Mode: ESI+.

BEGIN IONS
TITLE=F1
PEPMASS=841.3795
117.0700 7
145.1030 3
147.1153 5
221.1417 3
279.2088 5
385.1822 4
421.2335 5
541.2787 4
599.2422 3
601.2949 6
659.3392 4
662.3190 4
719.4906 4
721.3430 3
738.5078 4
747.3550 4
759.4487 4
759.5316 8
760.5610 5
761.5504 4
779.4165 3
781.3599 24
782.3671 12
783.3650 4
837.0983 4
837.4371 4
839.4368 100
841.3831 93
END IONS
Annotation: Ion formula probably C39H62NaO18+. Another ion of the same compound would help confirm this. Retention 361 s.

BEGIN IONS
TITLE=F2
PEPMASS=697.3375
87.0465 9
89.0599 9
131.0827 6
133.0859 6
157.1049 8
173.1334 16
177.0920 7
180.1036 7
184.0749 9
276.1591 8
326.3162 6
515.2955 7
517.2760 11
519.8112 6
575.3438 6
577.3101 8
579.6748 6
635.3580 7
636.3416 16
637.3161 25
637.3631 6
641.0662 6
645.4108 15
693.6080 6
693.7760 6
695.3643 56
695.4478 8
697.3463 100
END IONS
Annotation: Precursor loses C2H4O2 to 637.3161. By mass alone: 133.0859 C6H13O3+, 89.0599 C4H9O2+. Retention 362 s.

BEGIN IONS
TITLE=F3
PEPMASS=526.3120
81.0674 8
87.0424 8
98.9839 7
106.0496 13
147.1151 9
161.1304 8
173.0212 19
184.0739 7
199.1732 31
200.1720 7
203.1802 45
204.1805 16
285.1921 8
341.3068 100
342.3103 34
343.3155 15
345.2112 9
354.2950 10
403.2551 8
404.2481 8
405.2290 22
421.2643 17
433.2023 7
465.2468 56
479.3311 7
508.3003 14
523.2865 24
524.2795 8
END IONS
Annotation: Ion formula C24H49NO9P+; adduct and structure open. A better scan would help confirm this. Retention 364 s.

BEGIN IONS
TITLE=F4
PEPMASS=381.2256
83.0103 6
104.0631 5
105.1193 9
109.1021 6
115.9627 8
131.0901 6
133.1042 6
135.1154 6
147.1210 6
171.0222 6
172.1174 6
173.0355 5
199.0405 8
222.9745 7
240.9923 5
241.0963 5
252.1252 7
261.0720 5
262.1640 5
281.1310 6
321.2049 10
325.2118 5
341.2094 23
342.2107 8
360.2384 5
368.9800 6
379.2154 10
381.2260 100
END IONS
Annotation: Ion formula probably C19H34NaO6+. A better scan would help confirm this. Retention 364 s.

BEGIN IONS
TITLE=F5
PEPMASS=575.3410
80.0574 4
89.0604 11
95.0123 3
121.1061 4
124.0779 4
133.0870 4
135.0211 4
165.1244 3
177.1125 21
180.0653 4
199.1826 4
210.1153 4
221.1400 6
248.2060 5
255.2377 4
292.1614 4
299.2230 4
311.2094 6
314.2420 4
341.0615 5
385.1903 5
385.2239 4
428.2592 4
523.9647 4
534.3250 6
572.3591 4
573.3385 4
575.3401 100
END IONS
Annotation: Ion formula probably C29H51O11+. A better scan would help confirm this. Retention 364 s.

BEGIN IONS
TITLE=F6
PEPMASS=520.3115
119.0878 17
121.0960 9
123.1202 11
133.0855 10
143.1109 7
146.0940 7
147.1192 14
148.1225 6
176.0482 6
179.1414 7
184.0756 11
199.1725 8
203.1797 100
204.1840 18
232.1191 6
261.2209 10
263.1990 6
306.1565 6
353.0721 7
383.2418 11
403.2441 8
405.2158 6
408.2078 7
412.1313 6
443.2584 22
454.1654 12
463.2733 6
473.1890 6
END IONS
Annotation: Ion formula probably C25H46NO10+. (p = 0.60). Retention 364 s.
Assigned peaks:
133.0855 C6H13O3+
184.0756 C12H10NO+
203.1797 C15H23+
261.2209 C18H29O+
263.1990 C17H27O2+
383.2418 C21H35O6+

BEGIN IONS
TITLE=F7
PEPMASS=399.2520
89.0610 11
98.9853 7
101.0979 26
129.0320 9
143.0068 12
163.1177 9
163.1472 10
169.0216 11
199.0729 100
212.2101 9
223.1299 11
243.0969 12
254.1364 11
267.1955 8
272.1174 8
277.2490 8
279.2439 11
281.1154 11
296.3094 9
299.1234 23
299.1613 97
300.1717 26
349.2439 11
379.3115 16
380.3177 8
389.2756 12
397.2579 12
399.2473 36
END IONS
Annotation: Tentatively Tri(butoxyethyl)phosphate, CCCCOCCOP(=O)(OCCOCCCC)OCCOCCCC (C18H39O7P, [M+H]+). Class: Organic phosphoric acids and derivatives. (p = 0.58). Retention 366 s.
Ranked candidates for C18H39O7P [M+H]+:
0.74 Tri(butoxyethyl)phosphate, CCCCOCCOP(=O)(OCCOCCCC)OCCOCCCC
0.07 tris[1-(2-methylpropoxy)ethyl] phosphate, CC(C)COC(C)OP(=O)(OC(C)OCC(C)C)OC(C)OCC(C)C
0.19 none of these
Assigned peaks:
163.1472 C12H19+
199.0729 C6H16O5P+
267.1955 C16H27O3+
299.1613 C12H28O6P+
399.2473 C18H40O7P+ (precursor)

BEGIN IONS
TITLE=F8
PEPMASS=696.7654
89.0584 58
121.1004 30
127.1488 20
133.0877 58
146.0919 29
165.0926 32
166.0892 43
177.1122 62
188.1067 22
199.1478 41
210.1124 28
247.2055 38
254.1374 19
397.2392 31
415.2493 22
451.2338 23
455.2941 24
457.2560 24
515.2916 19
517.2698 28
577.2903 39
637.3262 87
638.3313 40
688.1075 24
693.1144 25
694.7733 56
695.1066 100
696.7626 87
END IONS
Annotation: By mass alone: 146.0919 C5H12N3O2+, 121.1004 C9H13+. Retention 367 s.

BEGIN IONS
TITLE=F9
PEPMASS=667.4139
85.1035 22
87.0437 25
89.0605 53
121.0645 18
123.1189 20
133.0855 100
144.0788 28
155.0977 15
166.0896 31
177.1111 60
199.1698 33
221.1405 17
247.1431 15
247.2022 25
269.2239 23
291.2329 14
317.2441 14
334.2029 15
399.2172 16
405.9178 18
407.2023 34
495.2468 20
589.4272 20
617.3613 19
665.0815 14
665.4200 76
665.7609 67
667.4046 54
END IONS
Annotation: By mass alone: 133.0855 C6H13O3+, 121.0645 C8H9O+, 87.0437 C4H7O2+. Retention 367 s.

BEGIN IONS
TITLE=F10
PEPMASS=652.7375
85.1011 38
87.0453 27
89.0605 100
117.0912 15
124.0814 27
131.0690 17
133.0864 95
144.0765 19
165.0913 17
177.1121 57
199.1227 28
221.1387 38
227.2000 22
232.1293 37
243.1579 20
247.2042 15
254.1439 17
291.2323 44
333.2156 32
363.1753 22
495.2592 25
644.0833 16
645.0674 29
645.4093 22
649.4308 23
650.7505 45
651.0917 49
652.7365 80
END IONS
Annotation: By mass alone: 165.0913 C10H13O2+, 144.0765 C5H10N3O2+, 117.0912 C6H13O2+, 85.1011 C6H13+. Retention 367 s.

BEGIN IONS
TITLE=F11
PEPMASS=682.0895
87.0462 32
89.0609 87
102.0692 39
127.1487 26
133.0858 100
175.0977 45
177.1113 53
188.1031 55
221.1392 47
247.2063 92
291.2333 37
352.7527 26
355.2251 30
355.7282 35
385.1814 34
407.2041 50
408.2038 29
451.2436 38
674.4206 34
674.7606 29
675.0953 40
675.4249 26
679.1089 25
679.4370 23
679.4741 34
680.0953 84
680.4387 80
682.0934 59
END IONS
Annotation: By mass alone: 133.0858 C6H13O3+. Retention 368 s.

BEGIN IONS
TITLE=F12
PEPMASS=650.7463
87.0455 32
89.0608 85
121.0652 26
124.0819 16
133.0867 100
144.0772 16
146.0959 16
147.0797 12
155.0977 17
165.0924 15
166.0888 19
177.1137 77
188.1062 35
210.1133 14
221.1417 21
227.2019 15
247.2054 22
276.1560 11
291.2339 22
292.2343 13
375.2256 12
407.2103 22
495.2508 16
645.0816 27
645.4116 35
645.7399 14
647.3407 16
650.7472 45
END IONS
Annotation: By mass alone: 146.0959 C10H12N+, 121.0652 C8H9O+. Retention 368 s.

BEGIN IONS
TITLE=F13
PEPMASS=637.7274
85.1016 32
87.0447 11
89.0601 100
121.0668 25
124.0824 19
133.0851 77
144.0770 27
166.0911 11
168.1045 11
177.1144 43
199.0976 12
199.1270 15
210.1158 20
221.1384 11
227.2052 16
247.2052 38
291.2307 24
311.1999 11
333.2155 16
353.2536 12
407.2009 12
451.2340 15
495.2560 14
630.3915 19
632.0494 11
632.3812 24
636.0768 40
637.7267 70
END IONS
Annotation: By mass alone: 89.0601 C4H9O2+, 85.1016 C6H13+. Retention 368 s.

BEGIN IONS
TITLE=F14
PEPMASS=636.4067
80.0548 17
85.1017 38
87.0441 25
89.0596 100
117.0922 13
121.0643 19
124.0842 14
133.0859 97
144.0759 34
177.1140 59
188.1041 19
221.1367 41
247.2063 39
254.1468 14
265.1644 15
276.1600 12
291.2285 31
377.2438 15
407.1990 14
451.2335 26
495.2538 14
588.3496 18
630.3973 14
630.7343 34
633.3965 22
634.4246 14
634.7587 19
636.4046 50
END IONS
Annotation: By mass alone: 144.0759 C5H10N3O2+, 133.0859 C6H13O3+, 121.0643 C8H9O+, 89.0596 C4H9O2+, 87.0441 C4H7O2+, 85.1017 C6H13+. Retention 368 s.

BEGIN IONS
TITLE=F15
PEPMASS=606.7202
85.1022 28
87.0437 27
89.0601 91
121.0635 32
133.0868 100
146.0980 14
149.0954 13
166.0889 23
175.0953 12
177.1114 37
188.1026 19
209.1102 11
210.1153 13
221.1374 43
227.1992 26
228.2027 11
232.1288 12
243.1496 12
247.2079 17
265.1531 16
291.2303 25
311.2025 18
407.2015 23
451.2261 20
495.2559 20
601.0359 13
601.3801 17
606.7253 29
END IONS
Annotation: By mass alone: 89.0601 C4H9O2+, 87.0437 C4H7O2+. Retention 368 s.

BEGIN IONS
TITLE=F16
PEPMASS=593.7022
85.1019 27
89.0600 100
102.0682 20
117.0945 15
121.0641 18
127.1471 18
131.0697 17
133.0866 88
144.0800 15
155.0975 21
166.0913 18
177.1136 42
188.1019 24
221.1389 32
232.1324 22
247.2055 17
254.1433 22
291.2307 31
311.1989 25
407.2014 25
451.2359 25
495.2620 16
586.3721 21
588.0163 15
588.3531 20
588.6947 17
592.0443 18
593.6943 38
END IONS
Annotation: By mass alone: 144.0800 C10H10N+, 89.0600 C4H9O2+. Retention 369 s.

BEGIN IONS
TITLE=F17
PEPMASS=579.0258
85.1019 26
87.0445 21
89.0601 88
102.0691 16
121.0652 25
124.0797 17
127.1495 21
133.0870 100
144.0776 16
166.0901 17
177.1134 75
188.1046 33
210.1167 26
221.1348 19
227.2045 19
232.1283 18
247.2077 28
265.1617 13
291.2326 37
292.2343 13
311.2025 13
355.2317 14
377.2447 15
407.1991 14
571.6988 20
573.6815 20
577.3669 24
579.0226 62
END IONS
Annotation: By mass alone: 121.0652 C8H9O+, 89.0601 C4H9O2+, 87.0445 C4H7O2+. Retention 370 s.

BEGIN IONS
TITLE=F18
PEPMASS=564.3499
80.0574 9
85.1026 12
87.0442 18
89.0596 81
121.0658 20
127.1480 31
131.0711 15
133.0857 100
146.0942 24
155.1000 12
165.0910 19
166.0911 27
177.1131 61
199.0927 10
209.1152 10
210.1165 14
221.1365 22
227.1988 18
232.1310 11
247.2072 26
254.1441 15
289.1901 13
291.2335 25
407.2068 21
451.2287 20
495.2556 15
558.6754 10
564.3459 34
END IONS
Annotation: By mass alone: 165.0910 C10H13O2+, 133.0857 C6H13O3+, 127.1480 C9H19+, 89.0596 C4H9O2+, 87.0442 C4H7O2+. Retention 370 s.

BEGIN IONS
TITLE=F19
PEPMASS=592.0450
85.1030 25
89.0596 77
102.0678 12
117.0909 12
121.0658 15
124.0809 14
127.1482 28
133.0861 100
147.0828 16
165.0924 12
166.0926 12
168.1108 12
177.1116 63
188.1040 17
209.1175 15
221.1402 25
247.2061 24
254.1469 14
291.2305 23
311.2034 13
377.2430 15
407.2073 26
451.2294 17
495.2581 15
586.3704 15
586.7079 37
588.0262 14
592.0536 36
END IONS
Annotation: By mass alone: 133.0861 C6H13O3+, 127.1482 C9H19+, 117.0909 C6H13O2+, 89.0596 C4H9O2+. Retention 370 s.

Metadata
Organism: Homo sapiens
Instrument: maXis
Study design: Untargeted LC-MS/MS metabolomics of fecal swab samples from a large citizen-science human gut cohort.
Clinical group: unhealthy (not otherwise specified)
Material: feces
Extract: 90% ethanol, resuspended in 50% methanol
Title: AmericanGut3K dataset
Repository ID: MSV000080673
